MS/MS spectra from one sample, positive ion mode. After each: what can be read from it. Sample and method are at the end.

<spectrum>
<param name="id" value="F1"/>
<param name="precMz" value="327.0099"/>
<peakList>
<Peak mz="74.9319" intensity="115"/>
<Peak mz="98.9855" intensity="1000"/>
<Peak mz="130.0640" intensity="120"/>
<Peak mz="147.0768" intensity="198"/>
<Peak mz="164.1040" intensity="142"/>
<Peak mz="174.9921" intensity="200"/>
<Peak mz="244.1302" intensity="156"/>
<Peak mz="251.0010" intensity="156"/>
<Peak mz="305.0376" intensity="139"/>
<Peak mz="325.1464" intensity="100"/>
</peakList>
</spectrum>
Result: Likely formula C9H18Cl3O4P ([M+H]+, ion C9H19Cl3O4P+). It comes off at 3.8 min.

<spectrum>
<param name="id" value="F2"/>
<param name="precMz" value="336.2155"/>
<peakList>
<Peak mz="119.0470" intensity="137"/>
<Peak mz="136.0743" intensity="961" label="C8H10NO+"/>
<Peak mz="137.0899" intensity="80"/>
<Peak mz="155.1421" intensity="169" label="C10H19O+ (C9H11NO3 lost)"/>
<Peak mz="165.0532" intensity="301" label="C9H9O3+ (C10H21NO lost)"/>
<Peak mz="182.0811" intensity="1000" label="C9H12NO3+ (C10H18O lost)"/>
<Peak mz="218.1120" intensity="112"/>
<Peak mz="227.0989" intensity="80"/>
<Peak mz="245.1045" intensity="100"/>
<Peak mz="332.1161" intensity="100"/>
</peakList>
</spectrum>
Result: Likely C10:0 N-Acyl Tyrosine, CCCCCCCCCC(=O)NC(Cc1ccc(O)cc1)C(=O)O or a close isomer (C19H29NO4, [M+H]+). Likely class: Carboxylic acids and derivatives. It comes off at 3.8 min.
Chance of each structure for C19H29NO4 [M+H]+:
0.43 C10:0 N-Acyl Tyrosine, CCCCCCCCCC(=O)NC(Cc1ccc(O)cc1)C(=O)O
0.57 something else

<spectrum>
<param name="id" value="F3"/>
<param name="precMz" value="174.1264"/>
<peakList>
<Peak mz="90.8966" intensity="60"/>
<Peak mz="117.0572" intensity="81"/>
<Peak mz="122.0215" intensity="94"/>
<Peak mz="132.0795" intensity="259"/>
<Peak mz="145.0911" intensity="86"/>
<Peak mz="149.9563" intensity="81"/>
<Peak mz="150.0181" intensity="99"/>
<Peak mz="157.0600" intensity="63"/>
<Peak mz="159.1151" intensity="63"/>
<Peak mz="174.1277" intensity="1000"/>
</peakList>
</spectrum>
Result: Ion formula probably C12H16N+. This scan alone may not settle the call. It comes off at 3.8 min.

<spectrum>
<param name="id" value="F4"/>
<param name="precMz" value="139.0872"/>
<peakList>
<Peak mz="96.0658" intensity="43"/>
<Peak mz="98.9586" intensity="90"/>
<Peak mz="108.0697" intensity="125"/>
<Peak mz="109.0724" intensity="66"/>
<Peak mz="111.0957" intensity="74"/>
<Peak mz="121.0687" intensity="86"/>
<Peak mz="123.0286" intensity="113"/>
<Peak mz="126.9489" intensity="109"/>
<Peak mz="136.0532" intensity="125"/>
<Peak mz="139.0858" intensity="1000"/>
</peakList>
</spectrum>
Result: Ion formula probably C7H11N2O+. This scan alone may not settle the call. It comes off at 4.0 min.

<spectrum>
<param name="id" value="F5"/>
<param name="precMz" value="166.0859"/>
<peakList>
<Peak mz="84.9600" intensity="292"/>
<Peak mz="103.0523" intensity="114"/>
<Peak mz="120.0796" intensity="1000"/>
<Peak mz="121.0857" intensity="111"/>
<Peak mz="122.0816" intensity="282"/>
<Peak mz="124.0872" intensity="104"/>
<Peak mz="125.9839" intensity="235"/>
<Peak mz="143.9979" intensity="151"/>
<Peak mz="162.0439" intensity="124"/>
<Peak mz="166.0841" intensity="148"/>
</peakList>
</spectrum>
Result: The ion is C9H12NO2+. This scan alone may not settle the call. It comes off at 4.1 min.

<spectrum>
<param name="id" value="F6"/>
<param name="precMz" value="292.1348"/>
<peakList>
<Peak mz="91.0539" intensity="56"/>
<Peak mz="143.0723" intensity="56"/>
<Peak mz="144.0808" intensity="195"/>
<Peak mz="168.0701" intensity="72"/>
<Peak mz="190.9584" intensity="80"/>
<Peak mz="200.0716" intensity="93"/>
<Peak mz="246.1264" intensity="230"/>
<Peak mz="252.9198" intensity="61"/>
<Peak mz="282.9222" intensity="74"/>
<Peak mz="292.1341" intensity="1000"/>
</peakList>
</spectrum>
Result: Ion formula probably C19H18NO2+. This scan alone may not settle the call. It comes off at 4.2 min.

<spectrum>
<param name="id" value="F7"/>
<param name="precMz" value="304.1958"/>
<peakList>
<Peak mz="85.0978" intensity="120"/>
<Peak mz="104.0523" intensity="199" label="C4H10NS+"/>
<Peak mz="133.0307" intensity="169" label="C5H9O2S+ (C10H21NO lost)"/>
<Peak mz="150.0587" intensity="1000" label="C5H12NO2S+ (C10H18O lost)"/>
<Peak mz="180.1800" intensity="163"/>
<Peak mz="243.0755" intensity="96"/>
<Peak mz="256.1997" intensity="213"/>
<Peak mz="258.2805" intensity="113"/>
<Peak mz="259.0096" intensity="96"/>
<Peak mz="302.3102" intensity="130"/>
</peakList>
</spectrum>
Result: Tentatively 2-(decanoylamino)-4-methylsulfanylbutanoic acid, CCCCCCCCCC(=O)NC(CCSC)C(=O)O or a related isomer (C15H29NO3S, [M+H]+). Likely class: Carboxylic acids and derivatives. It comes off at 4.2 min.
Chance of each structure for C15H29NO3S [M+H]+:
0.14 2-(decanoylamino)-4-methylsulfanylbutanoic acid, CCCCCCCCCC(=O)NC(CCSC)C(=O)O
0.86 something else

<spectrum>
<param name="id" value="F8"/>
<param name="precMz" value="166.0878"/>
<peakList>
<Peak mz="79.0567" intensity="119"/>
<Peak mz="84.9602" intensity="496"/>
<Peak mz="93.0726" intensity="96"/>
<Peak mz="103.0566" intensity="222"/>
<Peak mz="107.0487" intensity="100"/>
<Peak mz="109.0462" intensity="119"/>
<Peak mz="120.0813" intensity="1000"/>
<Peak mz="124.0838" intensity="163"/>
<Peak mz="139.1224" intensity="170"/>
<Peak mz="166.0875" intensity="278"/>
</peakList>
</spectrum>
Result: Likely formula C9H11NO2 ([M+H]+, ion C9H12NO2+). It comes off at 4.3 min.

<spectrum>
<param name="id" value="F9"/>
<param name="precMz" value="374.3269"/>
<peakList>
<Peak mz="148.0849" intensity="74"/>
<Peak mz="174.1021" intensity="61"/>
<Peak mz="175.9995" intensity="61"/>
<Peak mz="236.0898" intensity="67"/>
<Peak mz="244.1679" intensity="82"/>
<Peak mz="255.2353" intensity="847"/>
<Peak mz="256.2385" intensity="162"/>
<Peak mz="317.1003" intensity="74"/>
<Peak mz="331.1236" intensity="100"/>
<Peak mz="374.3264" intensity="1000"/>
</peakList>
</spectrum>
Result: Ion formula probably C21H44NO4+. This scan alone may not settle the call. It comes off at 4.3 min.

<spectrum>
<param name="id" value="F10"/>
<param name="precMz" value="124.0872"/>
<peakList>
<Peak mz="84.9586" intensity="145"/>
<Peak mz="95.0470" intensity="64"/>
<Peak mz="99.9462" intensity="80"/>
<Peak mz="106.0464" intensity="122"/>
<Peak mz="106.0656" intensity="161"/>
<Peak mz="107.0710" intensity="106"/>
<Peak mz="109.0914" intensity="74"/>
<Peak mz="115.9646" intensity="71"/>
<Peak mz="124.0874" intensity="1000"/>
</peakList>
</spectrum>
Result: Ion formula probably C6H10N3+. This scan alone may not settle the call. It comes off at 4.3 min.

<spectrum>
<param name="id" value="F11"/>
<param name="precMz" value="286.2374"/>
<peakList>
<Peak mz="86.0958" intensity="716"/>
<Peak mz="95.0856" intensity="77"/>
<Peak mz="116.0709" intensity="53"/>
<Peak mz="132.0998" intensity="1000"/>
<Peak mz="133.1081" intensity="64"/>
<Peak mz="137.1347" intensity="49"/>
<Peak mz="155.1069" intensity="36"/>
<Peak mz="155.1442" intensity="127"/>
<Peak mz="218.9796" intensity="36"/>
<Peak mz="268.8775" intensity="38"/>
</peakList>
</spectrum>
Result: The ion is C16H32NO3+. This scan alone may not settle the call. Much of the strong signal is not assigned to this ion. It comes off at 4.6 min.

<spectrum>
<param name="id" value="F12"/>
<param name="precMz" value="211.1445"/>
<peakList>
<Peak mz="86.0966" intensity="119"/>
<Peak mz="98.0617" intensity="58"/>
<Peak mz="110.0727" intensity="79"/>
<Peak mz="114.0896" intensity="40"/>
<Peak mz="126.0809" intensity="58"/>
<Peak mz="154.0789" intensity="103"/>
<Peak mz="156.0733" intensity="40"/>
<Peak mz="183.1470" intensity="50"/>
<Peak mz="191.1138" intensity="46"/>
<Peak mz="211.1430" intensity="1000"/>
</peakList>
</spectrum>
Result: Tentatively Cyclo(proline-leucine), CC(C)CC1NC(=O)C2CCCN2C1=O or a related isomer (C11H18N2O2, [M+H]+). It comes off at 4.7 min.

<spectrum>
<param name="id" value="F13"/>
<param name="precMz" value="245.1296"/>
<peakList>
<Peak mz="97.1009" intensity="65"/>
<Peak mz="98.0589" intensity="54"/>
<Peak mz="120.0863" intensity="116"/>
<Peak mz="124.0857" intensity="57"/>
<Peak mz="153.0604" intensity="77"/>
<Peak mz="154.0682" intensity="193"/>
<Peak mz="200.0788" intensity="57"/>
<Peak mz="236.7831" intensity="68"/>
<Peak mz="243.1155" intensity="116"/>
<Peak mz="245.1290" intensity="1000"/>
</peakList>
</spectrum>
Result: Ion formula probably C14H17N2O2+. This scan alone may not settle the call. It comes off at 4.7 min.

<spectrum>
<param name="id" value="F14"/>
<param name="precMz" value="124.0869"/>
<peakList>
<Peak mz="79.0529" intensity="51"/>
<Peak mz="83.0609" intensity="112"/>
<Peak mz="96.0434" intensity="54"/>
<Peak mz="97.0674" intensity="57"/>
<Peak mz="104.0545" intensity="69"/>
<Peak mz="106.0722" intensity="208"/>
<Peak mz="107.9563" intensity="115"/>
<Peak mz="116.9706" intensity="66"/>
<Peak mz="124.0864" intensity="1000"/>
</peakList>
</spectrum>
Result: Ion formula probably C6H10N3+. It comes off at 4.9 min.

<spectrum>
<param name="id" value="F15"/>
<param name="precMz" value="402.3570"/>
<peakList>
<Peak mz="283.2631" intensity="1000" label="C18H35O2+ (C5H13NO2 lost)"/>
<Peak mz="284.2691" intensity="146"/>
<Peak mz="402.3586" intensity="659" label="precursor"/>
</peakList>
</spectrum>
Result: Likely 2-hexadecanoyloxyethyl-bis(2-hydroxyethyl)-methylazanium, CCCCCCCCCCCCCCCC(=O)OCC[N+](C)(CCO)CCO or a close isomer (C23H48NO4, [M]+). It comes off at 4.9 min.
Chance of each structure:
0.70 2-hexadecanoyloxyethyl-bis(2-hydroxyethyl)-methylazanium, CCCCCCCCCCCCCCCC(=O)OCC[N+](C)(CCO)CCO as [M]+
0.03 2-[2-[2-(methylamino)ethoxy]ethoxy]ethyl hexadecanoate, CCCCCCCCCCCCCCCC(=O)OCCOCCOCCNC as [M+H]+
0.27 something else

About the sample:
Study organism: Escherichia coli
Mass spectrometer: maXis 4G
Preparation in this study: Culture supernatants from TSB overnight cultures at 37 C, solid-phase extraction (Oasis HLB, methanol elution); reverse-phase C18 UHPLC, positive-mode qTOF MS/MS (Bruker), 13 min gradient.
Medium: tryptic soy broth
Material: culture supernatant
Extract: solid-phase extraction, methanol eluate
Title: AMG Bloom Attack
Keywords: bacteria, cultures, bloom
MassIVE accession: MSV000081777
